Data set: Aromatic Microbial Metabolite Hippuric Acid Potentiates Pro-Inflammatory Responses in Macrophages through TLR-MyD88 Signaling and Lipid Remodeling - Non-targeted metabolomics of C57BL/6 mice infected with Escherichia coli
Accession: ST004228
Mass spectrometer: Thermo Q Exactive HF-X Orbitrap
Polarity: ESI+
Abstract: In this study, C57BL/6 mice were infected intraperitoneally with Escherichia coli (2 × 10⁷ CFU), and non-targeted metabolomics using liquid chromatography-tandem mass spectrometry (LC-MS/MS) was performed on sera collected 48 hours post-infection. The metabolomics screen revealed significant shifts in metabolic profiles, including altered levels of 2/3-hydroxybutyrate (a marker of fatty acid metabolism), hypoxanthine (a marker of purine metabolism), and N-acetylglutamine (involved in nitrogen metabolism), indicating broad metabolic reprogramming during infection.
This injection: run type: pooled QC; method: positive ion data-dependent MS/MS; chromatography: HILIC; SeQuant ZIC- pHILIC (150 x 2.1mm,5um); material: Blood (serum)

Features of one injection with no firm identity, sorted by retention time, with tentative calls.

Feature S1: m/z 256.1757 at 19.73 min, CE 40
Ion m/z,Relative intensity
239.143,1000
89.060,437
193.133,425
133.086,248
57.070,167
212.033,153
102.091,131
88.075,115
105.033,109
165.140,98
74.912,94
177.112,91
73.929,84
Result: Ion formula C10H26NO6+; adduct and structure open. This scan alone may not settle the call. The spectrum may be mixed.

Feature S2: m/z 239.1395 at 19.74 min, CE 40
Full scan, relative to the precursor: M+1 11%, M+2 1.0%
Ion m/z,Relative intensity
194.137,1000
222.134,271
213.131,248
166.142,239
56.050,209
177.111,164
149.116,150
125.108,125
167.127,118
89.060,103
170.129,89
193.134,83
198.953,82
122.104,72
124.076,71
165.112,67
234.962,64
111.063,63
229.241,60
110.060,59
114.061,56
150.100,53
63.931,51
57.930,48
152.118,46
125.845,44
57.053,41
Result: Tentative composition C12H19N2O3+. The call may need more than this one scan. Much of the strong signal is not assigned to this ion.

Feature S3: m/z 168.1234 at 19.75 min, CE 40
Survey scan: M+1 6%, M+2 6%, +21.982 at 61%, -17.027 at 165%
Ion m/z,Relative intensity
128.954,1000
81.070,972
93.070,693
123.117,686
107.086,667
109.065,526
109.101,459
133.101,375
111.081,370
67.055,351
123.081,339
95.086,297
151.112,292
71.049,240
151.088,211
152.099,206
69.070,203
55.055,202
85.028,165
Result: Ion formula C6H18NO4+; adduct and structure open. This ion alone may not settle the call. Much of the strong signal is not assigned to this ion.

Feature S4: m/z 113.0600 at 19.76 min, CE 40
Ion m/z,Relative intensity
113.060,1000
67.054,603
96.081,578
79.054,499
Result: Ion formula C6H9O2+; adduct and structure open. May be an in-source fragment. The spectrum may be mixed.

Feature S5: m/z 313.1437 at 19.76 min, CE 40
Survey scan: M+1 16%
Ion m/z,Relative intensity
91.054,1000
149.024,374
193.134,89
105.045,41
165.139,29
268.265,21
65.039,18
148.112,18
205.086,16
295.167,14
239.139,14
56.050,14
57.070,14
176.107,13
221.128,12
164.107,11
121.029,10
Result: [M+H]+ of C19H20O4; probably Benzyl butyl phthalate, CCCCOC(=O)c1ccccc1C(=O)OCc1ccccc1 or a near isomer. Class: Benzene and substituted derivatives.
Chance of each structure for C19H20O4 [M+H]+: Benzyl butyl phthalate, CCCCOC(=O)c1ccccc1C(=O)OCc1ccccc1, p=0.85; none of these, p=0.15
Fragment ions: 91.054 C7H7+; 149.024 C8H5O3+

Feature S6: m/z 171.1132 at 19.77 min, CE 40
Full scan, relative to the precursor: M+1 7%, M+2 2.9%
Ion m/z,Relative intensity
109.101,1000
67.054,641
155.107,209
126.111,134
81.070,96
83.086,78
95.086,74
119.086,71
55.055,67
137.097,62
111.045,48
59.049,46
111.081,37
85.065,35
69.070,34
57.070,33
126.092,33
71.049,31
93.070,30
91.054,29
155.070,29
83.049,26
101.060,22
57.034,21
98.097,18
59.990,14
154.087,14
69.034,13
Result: Ion formula C8H15N2O2+; adduct and structure open.

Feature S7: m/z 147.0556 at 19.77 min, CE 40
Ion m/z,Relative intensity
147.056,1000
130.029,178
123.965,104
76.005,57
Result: Likely formula C8H6N2O ([M+H]+, ion C8H7N2O+). The spectrum may be mixed.
Chance of each structure for C8H6N2O [M+H]+: 4-cyanobenzamide, N#Cc1ccc(C(N)=O)cc1, p=0.26; cyclopenta[c]pyrrole-5-carboxamide, NC(=O)C1=CC2=CN=CC2=C1, p=0.07; 2-cyanobenzamide, N#Cc1ccccc1C(N)=O, p=0.04; none of these, p=0.63
Fragment ions: 76.005 C4N2+•; 147.056 C8H7N2O+ precursor

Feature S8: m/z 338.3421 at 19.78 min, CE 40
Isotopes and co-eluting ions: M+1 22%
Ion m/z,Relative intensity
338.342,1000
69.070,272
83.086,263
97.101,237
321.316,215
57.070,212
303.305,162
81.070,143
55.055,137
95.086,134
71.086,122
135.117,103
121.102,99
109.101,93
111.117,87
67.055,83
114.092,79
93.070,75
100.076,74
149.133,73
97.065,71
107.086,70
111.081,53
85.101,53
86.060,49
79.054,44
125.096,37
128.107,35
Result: Likely formula C22H43NO ([M+H]+, ion C22H44NO+). Class: Fatty Acyls.
Fragment ions: 55.055 C4H7+; 57.070 C4H9+; 67.055 C5H7+; 69.070 C5H9+; 71.086 C5H11+; 79.054 C6H7+; 81.070 C6H9+; 83.086 C6H11+; 85.101 C6H13+; 86.060 C4H8NO+; 93.070 C7H9+; 95.086 C7H11+; 97.065 C6H9O+; 97.101 C7H13+; 100.076 C5H10NO+; 107.086 C8H11+; 109.101 C8H13+; 111.081 C7H11O+; 111.117 C8H15+; 114.092 C6H12NO+; 121.102 C9H13+; 125.096 C8H13O+; 128.107 C7H14NO+; 135.117 C10H15+; 149.133 C11H17+; 303.305 C22H39+; 321.316 C22H41O+; 338.342 C22H44NO+ precursor

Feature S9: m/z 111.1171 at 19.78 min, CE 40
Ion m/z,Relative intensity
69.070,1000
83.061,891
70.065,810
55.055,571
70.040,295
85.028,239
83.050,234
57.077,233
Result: Losses from the precursor: C3H6 to 69.070, C4H8 to 55.055. Fragments with one fitting formula: 69.070 C5H9+, 55.055 C4H7+. The spectrum may be mixed.

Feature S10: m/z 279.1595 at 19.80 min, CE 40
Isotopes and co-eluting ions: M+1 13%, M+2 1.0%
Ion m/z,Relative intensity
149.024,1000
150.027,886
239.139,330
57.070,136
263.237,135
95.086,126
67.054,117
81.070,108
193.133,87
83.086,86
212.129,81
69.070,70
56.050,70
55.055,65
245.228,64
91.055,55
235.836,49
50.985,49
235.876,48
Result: Likely formula C16H22O4 ([M+H]+, ion C16H23O4+). Class: Benzene and substituted derivatives.
Chance of each structure for C16H22O4 [M+H]+: Dibutyl phthalate, CCCCOC(=O)c1ccccc1C(=O)OCCCC, p=0.30; Diisobutyl phthalate, CC(C)COC(=O)c1ccccc1C(=O)OCC(C)C, p=0.09; none of these, p=0.61
Fragment ions: 55.055 C4H7+; 57.070 C4H9+; 67.054 C5H7+; 69.070 C5H9+; 81.070 C6H9+; 83.086 C6H11+; 91.055 C7H7+; 95.086 C7H11+; 149.024 C8H5O3+

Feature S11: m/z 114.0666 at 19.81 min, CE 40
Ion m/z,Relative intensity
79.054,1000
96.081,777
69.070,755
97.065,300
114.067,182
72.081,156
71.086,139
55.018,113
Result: Tentative composition C4H8N3O+. The spectrum may be mixed.

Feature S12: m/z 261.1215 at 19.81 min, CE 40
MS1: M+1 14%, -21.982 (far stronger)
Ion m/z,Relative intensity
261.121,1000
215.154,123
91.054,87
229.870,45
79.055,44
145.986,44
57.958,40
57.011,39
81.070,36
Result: Tentative composition C12H18N2NaO3+. This scan alone may not settle the call.

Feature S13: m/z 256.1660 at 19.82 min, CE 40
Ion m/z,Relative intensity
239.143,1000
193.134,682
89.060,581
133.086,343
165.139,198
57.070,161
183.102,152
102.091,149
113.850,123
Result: Tentative composition C12H22N3O3+. This ion alone may not settle the call. The spectrum may be mixed.
Fragment ions: 57.070 C4H9+; 102.091 C5H12NO+; 165.139 C10H17N2+; 183.102 C10H15O3+; 193.134 C11H17N2O+

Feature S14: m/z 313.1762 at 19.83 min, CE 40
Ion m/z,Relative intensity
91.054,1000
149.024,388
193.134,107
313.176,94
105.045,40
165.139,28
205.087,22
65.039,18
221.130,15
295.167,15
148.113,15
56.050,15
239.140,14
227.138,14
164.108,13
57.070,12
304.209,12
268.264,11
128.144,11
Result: Ranked ion formulas (unconfirmed): C15H25N2O5+ (91% of fragment height). The first would be C15H24N2O5 as [M+H]+. Assuming C15H25N2O5+: peaks explained: 193.134 C11H17N2O+, 149.024 C8H5O3+, 91.054 C7H7+. The spectrum may be mixed.

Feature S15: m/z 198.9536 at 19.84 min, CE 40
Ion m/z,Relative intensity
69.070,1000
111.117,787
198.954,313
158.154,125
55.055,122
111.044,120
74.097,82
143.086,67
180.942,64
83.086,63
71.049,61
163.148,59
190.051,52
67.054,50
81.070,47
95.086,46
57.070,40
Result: Ion formula CH6NaO6P2+; adduct and structure open. This ion alone may not settle the call. Much of the strong signal is not assigned to this ion. The spectrum may be mixed.

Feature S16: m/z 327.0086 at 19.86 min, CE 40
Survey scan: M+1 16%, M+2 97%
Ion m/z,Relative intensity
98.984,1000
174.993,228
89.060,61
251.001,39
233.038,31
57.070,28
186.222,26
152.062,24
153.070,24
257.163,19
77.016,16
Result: Tentative composition C9H19Cl3O4P+. Class: Organic phosphoric acids and derivatives.
Chance of each structure for C9H18Cl3O4P [M+H]+: Tris(1-chloro-2-propyl)phosphate, CC(CCl)OP(=O)(OC(C)CCl)OC(C)CCl, p=0.30; Tris(2-chloropropyl) phosphate, CC(Cl)COP(=O)(OCC(C)Cl)OCC(C)Cl, p=0.04; none of these, p=0.66

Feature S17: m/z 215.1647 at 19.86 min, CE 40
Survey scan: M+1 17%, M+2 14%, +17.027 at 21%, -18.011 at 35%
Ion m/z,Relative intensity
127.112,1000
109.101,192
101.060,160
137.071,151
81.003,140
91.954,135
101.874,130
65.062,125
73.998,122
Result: Tentative composition C12H23O3+.
Chance of each structure for C12H22O3 [M+H]+: (3-methyloxiran-2-yl)methyl octanoate, CCCCCCCC(=O)OCC1OC1C, p=0.27; 1-(4,5-dimethyloxolan-2-yl)ethyl 2-methylpropanoate, CC(C)C(=O)OC(C)C1CC(C)C(C)O1, p=0.05; (2,4,4-trimethyloxolan-2-yl)methyl 2-methylpropanoate, CC(C)C(=O)OCC1(C)CC(C)(C)CO1, p=0.04; none of these, p=0.64
Fragment ions: 101.060 C5H9O2+; 109.101 C8H13+; 127.112 C8H15O+

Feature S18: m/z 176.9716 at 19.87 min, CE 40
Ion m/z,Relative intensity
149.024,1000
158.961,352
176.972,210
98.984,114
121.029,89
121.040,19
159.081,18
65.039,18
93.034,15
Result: Tentative composition CH7O6P2+. This ion alone may not settle the call. Much of the strong signal is not assigned to this ion. The spectrum may be mixed.

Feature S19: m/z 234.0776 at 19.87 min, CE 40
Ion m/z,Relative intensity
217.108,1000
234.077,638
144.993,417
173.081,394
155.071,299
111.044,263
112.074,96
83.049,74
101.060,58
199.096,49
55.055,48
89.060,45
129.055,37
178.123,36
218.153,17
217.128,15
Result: Tentative composition C7H17NNaO4S+. The spectrum may be mixed.
